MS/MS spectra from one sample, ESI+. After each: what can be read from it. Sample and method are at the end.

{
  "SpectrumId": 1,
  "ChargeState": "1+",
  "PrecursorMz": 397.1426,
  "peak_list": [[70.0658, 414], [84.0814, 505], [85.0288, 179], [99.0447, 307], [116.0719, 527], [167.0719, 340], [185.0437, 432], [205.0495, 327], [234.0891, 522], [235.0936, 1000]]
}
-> Small ions: 99.0447 C5H7O2+, 85.0288 C4H5O2+, 84.0814 C5H10N+, 70.0658 C4H8N+. Commonly read as 84.0814 (lysine or pipecolate immonium), 70.0658 (proline immonium), though other structures fit. Eluted at 110 s.

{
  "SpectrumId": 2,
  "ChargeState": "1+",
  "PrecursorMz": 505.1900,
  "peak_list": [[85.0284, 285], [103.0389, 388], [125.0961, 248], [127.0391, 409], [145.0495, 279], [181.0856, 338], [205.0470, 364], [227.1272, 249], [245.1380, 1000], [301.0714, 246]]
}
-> Likely formula C22H32O13 ([M+H]+, ion C22H33O13+). Eluted at 115 s.
Annotated peaks: 245.1380 = C12H21O5+ | 227.1272 = C12H19O4+ | 181.0856 = C10H13O3+ | 145.0495 = C6H9O4+ | 127.0391 = C6H7O3+ | 103.0389 = C4H7O3+ | 85.0284 = C4H5O2+

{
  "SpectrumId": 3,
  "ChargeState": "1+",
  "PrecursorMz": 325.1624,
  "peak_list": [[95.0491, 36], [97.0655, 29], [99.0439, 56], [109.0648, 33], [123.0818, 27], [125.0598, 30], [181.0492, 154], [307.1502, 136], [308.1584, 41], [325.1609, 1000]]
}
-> Neutral losses: H2O to 307.1502. Small ions: 97.0655 C6H9O+. Eluted at 116 s.

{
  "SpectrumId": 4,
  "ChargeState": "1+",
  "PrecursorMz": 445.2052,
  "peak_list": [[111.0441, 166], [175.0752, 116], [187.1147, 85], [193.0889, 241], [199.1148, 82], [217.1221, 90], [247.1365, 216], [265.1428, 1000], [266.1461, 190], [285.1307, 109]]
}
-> Neutral losses: C6H12O6 to 265.1428. Eluted at 121 s.

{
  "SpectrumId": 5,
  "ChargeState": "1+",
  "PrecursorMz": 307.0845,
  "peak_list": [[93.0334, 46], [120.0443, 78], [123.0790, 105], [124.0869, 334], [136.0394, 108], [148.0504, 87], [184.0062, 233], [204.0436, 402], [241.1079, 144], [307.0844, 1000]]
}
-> [M+H]+ of C13H14N4O3S, probably Cc1cc(C)nc(NS(=O)(=O)c2ccc(NC=O)cc2)n1. Class: Benzene and substituted derivatives. Eluted at 111 s.
Annotated peaks: 307.0844 = C13H15N4O3S+ (precursor) | 241.1079 = C13H13N4O+ loss of H2O2S | 204.0436 = C6H10N3O3S+ | 184.0062 = C7H6NO3S+ (*S(=O)(=O)c1ccc(NC=O)cc1) | 148.0504 = C7H6N3O+ | 136.0394 = C7H6NO2+ | 124.0869 = C6H10N3+ (*Nc1nc(C)cc(C)n1) | 120.0443 = C7H6NO+ (*c1ccc(NC=O)cc1) | 93.0334 = C6H5O+
Structure candidates for C13H14N4O3S [M+H]+, most likely first: Cc1cc(C)nc(NS(=O)(=O)c2ccc(NC=O)cc2)n1, p=0.73 | other, p=0.27

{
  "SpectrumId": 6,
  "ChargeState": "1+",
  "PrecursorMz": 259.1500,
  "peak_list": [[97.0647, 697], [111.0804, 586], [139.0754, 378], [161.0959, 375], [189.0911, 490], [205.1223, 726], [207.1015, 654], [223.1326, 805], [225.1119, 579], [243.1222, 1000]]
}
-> Unassigned. Eluted at 123 s.

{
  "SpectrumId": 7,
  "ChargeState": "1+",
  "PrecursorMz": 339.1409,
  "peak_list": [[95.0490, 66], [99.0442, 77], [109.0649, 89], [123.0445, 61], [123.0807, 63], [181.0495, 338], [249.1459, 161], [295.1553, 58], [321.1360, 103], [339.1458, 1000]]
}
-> Not annotated. Eluted at 122 s.

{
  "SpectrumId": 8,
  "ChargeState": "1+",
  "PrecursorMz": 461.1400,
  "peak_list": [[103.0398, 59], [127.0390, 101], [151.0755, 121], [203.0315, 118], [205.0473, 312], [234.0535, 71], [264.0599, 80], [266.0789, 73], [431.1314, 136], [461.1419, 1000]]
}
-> Neutral losses: CH2O to 431.1314. Eluted at 116 s.

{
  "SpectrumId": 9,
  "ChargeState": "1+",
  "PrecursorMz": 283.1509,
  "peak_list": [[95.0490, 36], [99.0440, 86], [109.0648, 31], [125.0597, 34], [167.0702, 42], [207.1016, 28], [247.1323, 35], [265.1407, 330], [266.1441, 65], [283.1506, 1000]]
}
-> Likely formula C13H24O5 ([M+Na]+, ion C13H24NaO5+). Eluted at 120 s.
Annotated peaks: 283.1506 = C13H24NaO5+ (precursor) | 265.1407 = C13H22NaO4+ loss of H2O | 125.0597 = C7H9O2+ | 109.0648 = C7H9O+ | 99.0440 = C5H7O2+ | 95.0490 = C6H7O+

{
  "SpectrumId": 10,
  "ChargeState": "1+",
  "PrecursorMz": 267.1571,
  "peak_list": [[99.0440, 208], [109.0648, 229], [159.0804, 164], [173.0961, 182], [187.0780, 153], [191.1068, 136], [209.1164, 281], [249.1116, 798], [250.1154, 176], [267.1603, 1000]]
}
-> Best ion formula, uncertain: C15H23O4+. A better scan would help confirm this. Eluted at 118 s.
Annotated peaks: 267.1603 = C15H23O4+ (precursor) | 209.1164 = C12H17O3+ loss of C3H6O | 191.1068 = C12H15O2+ loss of C3H8O2 | 173.0961 = C12H13O+ loss of C3H10O3 | 109.0648 = C7H9O+ | 99.0440 = C5H7O2+

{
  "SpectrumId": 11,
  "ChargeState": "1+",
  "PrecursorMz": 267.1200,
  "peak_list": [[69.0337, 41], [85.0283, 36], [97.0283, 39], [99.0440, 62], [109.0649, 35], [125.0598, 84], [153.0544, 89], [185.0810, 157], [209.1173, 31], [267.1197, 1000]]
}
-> Likely formula C12H20O5 ([M+Na]+, ion C12H20NaO5+). A better scan would help confirm this. Eluted at 105 s.
Annotated peaks: 267.1197 = C12H20NaO5+ (precursor) | 209.1173 = C12H17O3+ loss of H3NaO2 | 185.0810 = C9H13O4+ loss of C3H7NaO | 153.0544 = C8H9O3+ | 125.0598 = C7H9O2+ | 109.0649 = C7H9O+ | 99.0440 = C5H7O2+ | 97.0283 = C5H5O2+ | 85.0283 = C4H5O2+ | 69.0337 = C4H5O+

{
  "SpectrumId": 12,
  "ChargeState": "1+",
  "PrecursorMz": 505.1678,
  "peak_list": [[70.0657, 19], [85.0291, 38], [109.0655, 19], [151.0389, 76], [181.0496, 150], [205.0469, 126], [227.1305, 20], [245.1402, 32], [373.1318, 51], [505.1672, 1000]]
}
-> Small ions: 109.0655 C7H9O+, 85.0291 C4H5O2+, 70.0657 C4H8N+. Eluted at 120 s.

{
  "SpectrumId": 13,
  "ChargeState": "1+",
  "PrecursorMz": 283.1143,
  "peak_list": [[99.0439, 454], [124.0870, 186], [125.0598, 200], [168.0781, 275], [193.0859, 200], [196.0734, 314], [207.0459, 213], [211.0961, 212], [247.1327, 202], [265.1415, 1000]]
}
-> No confident match or formula. Eluted at 114 s.

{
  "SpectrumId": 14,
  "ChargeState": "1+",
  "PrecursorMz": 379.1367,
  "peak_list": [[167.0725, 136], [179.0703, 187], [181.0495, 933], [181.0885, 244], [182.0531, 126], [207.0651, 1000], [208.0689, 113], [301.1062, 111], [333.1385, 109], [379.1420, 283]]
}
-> Unknown. Eluted at 117 s.

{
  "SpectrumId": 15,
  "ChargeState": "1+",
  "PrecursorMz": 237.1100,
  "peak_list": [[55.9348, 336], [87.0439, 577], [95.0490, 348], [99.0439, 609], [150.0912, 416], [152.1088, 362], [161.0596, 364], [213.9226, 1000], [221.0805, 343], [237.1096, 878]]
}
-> Small ions: 87.0439 C4H7O2+. Eluted at 112 s.

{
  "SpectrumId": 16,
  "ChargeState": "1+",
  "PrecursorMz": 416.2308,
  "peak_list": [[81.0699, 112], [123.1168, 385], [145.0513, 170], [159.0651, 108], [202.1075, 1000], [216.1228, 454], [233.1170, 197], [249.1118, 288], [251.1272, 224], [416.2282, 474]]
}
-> Best ion formula, uncertain: C20H34NO8+. A better scan would help confirm this. Eluted at 121 s.
Annotated peaks: 416.2282 = C20H34NO8+ (precursor) | 251.1272 = C14H19O4+ | 216.1228 = C10H18NO4+ | 202.1075 = C9H16NO4+ | 159.0651 = C7H11O4+ | 145.0513 = C9H7NO+• | 123.1168 = C9H15+ | 81.0699 = C6H9+

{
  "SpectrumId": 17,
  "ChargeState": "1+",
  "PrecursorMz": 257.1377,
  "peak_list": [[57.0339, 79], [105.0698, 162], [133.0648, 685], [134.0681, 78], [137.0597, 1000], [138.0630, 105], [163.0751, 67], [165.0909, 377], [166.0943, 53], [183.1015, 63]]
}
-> [M+H]+ of C13H20O5; best candidate, uncertain: 2-[4-(3-Hydroxypropyl)-2-methoxyphenoxy]-1,3-propanediol, COc1cc(CCCO)ccc1OC(CO)CO. Class: Phenol ethers. Eluted at 104 s.
Annotated peaks: 183.1015 = C10H15O3+ loss of C3H6O2 | 165.0909 = C10H13O2+ loss of C3H8O3 | 163.0751 = C10H11O2+ loss of C3H10O3 | 137.0597 = C8H9O2+ | 133.0648 = C9H9O+ | 105.0698 = C8H9+ | 57.0339 = C3H5O+
Structure candidates for C13H20O5 [M+H]+, most likely first: 2-[4-(3-Hydroxypropyl)-2-methoxyphenoxy]-1,3-propanediol, COc1cc(CCCO)ccc1OC(CO)CO, p=0.64 | other, p=0.36

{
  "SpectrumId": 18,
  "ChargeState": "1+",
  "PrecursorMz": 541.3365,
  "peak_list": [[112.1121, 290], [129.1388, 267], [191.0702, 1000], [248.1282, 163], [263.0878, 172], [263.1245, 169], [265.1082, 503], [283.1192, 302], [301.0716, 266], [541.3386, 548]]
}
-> Likely formula C30H44N4O5 ([M+H]+, ion C30H45N4O5+). A better scan would help confirm this. Eluted at 114 s.
Annotated peaks: 541.3386 = C30H45N4O5+ (precursor) | 283.1192 = C15H15N4O2+ | 263.1245 = C13H17N3O3+• | 248.1282 = C14H18NO3+ | 191.0702 = C11H11O3+ | 129.1388 = C7H17N2+ | 112.1121 = C7H14N+

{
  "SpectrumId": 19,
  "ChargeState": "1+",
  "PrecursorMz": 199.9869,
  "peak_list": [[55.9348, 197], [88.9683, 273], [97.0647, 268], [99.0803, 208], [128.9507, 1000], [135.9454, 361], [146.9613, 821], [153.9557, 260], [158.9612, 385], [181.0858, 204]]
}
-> Likely inorganic or metal-containing ion. Eluted at 113 s.

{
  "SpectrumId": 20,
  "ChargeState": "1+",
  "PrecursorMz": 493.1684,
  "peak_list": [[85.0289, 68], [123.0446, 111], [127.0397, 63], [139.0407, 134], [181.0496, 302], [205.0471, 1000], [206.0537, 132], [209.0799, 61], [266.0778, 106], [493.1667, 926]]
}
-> Likely formula C22H30O11 ([M+Na]+, ion C22H30NaO11+). A better scan would help confirm this. Eluted at 113 s.
Annotated peaks: 493.1667 = C22H30NaO11+ (precursor) | 206.0537 = C9H11NaO4+• | 205.0471 = C9H10NaO4+ | 181.0496 = C9H9O4+ | 127.0397 = C6H7O3+ | 123.0446 = C7H7O2+ | 85.0289 = C4H5O2+
Structure candidates for C22H30O11 [M+Na]+, most likely first: COc1cc(C(O)C(CO)Oc2c(OC)cc(C(O)C(O)CO)cc2OC)cc(OC)c1O (in silico), p=0.15 | other, p=0.85

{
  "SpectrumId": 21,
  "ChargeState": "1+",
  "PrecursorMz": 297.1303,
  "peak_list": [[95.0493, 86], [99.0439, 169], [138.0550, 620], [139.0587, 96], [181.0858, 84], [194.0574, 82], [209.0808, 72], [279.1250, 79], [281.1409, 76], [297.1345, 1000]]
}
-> No confident match or formula. Eluted at 107 s.

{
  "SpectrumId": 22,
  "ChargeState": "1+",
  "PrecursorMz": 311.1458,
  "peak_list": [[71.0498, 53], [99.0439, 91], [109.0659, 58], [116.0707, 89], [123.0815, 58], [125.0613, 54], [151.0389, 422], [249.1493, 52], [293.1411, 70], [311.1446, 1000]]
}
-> Small ions: 116.0707 C5H10NO2+, 109.0659 C7H9O+, 71.0498 C4H7O+. Eluted at 110 s.

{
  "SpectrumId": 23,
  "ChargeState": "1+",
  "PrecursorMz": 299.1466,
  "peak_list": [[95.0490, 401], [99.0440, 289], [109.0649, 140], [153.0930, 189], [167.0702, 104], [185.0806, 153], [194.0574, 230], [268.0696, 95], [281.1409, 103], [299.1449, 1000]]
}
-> No confident match or formula. Eluted at 106 s.

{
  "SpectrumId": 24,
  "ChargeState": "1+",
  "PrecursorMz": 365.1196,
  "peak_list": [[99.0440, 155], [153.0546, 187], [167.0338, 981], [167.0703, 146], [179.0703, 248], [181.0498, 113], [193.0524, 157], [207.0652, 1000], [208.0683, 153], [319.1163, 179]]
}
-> Best ion formula, uncertain: C18H21O8+. Eluted at 122 s.
Annotated peaks: 319.1163 = C17H19O6+ loss of CH2O2 | 207.0652 = C11H11O4+ | 181.0498 = C9H9O4+ | 179.0703 = C10H11O3+ | 167.0703 = C9H11O3+ | 167.0338 = C8H7O4+ | 153.0546 = C8H9O3+ | 99.0440 = C5H7O2+

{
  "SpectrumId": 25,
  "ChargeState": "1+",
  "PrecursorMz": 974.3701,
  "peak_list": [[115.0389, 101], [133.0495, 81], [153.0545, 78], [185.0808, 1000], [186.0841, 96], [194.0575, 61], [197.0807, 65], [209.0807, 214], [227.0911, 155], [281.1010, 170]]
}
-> Best ion formula, uncertain: C40H64NO26+. Eluted at 103 s.
Annotated peaks: 281.1010 = C14H17O6+ | 227.0911 = C11H15O5+ | 209.0807 = C11H13O4+ | 197.0807 = C10H13O4+ | 185.0808 = C9H13O4+ | 153.0545 = C8H9O3+ | 133.0495 = C5H9O4+ | 115.0389 = C5H7O3+

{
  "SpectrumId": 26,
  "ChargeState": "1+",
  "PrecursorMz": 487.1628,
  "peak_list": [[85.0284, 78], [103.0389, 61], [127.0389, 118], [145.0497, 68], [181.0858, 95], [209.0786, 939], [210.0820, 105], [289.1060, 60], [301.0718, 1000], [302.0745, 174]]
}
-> Small ions: 103.0389 C4H7O3+, 85.0284 C4H5O2+. Eluted at 113 s.

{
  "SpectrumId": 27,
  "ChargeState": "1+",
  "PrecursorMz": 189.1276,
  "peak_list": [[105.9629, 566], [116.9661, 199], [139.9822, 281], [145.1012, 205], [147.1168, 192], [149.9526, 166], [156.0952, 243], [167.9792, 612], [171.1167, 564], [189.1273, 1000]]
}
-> Best ion formula, uncertain: C13H17O+. Some main peaks are unassigned, so the spectrum may be mixed. Eluted at 108 s.

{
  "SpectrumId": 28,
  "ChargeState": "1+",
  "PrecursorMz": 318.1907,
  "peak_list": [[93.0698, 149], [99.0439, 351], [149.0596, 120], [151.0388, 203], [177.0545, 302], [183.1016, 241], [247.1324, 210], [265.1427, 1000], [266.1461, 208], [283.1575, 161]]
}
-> Likely calcium adduct ion: CaC15H34O2S+. Eluted at 109 s.

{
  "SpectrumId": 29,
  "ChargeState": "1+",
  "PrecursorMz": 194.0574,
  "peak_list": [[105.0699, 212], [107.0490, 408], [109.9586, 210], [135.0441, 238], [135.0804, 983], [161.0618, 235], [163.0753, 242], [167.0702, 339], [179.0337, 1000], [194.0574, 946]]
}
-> Unassigned. Eluted at 103 s.

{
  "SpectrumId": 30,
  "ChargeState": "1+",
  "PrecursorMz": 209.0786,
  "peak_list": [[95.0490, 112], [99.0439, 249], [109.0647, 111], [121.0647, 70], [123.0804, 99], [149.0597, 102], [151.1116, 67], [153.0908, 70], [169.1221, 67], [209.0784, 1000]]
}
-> No annotation. Eluted at 111 s.

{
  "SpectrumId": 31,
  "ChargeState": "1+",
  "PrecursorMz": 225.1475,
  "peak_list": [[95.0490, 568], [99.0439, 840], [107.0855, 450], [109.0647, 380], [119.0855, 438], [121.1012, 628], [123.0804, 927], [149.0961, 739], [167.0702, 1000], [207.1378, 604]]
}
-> Likely formula C13H20O3 ([M+H]+, ion C13H21O3+). Eluted at 118 s.
Annotated peaks: 207.1378 = C13H19O2+ loss of H2O | 167.0702 = C9H11O3+ loss of C4H10 | 119.0855 = C9H11+ | 109.0647 = C7H9O+ | 107.0855 = C8H11+ | 99.0439 = C5H7O2+ | 95.0490 = C6H7O+

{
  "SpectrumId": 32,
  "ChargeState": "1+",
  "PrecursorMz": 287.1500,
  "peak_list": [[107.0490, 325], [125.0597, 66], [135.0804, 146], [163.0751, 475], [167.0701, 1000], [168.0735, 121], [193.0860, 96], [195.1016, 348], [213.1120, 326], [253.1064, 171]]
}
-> Likely formula C14H22O6 ([M+H]+, ion C14H23O6+). Eluted at 115 s.
Annotated peaks: 253.1064 = C13H17O5+ loss of CH6O | 213.1120 = C11H17O4+ loss of C3H6O2 | 195.1016 = C11H15O3+ loss of C3H8O3 | 193.0860 = C11H13O3+ loss of C3H10O3 | 167.0701 = C9H11O3+ | 125.0597 = C7H9O2+ | 107.0490 = C7H7O+
Structure candidates for C14H22O6 [M+H]+, most likely first: COc1cc(CCCO)cc(OC)c1OC(CO)CO, p=0.14 | other, p=0.86

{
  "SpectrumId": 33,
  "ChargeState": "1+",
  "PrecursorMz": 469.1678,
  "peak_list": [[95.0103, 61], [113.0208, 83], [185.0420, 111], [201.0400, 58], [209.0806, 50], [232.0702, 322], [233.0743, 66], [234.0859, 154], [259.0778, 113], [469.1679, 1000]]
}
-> Tentatively COc1cc(C=CCO)cc(OC)c1OC(CO)COC1OC(CO)C(O)C(O)C1O or a related isomer (C20H30O11, [M+Na]+). A better scan would help confirm this. Eluted at 115 s.
Annotated peaks: 469.1679 = C20H30NaO11+ (precursor) | 259.0778 = C9H16NaO7+ | 234.0859 = C11H15NaO4+• | 232.0702 = C11H13NaO4+• | 209.0806 = C11H13O4+ | 201.0400 = C8H9O6+ | 185.0420 = C6H10NaO5+ | 113.0208 = C3H6NaO3+ | 95.0103 = C3H4NaO2+
Structure candidates for C20H30O11 [M+Na]+, most likely first: COc1cc(C=CCO)cc(OC)c1OC(CO)COC1OC(CO)C(O)C(O)C1O, p=0.35 | other, p=0.65

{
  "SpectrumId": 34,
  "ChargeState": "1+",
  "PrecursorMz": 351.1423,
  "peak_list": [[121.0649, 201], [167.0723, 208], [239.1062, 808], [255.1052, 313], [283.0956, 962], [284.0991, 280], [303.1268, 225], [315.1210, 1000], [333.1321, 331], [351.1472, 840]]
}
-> Neutral losses: H2O to 333.1321, 2 H2O to 315.1210. Eluted at 110 s.

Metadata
Species: Homo sapiens
Mass spectrometer: Q Exactive
Preparation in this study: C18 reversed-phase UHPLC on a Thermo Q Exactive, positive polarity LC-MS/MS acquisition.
Method: C18 RP-UHPLC, positive mode, Q Exactive
Material: feces
Data set: ONR HumanStudy
Repository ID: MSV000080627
